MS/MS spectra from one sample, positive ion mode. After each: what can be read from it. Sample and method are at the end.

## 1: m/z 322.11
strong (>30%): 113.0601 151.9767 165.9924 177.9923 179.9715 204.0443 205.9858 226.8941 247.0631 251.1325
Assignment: Low-mass fragments fit 113.0601 C6H9O2+. tR 18.0 min.

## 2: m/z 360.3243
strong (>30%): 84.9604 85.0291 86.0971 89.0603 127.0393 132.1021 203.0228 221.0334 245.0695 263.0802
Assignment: Low-mass fragments fit 132.1021 C6H14NO2+, 127.0393 C6H7O3+, 89.0603 C4H9O2+, 86.0971 C5H12N+, 85.0291 C4H5O2+. Often a marker: 89.0603 (polyethylene glycol unit), 86.0971 (leucine or isoleucine immonium); isomers are possible. tR 18.0 min.

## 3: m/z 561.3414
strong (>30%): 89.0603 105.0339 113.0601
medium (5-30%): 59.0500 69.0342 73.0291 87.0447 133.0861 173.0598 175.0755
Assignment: Low-mass fragments fit 133.0861 C6H13O3+, 113.0601 C6H9O2+, 89.0603 C4H9O2+, 87.0447 C4H7O2+, 73.0291 C3H5O2+, 69.0342 C4H5O+, 59.0500 C3H7O+. Often a marker: 133.0861 (polyethylene glycol unit), 89.0603 (polyethylene glycol unit); isomers are possible. tR 18.0 min.

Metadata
Organism or sample type: Theonella swinhoei
Acquired on: Q Exactive
Preparation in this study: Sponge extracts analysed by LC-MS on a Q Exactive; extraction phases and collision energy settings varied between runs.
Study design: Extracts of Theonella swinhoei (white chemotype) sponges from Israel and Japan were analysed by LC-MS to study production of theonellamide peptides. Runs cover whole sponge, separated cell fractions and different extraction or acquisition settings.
Project: Theonella swinhoei (white chemotype)
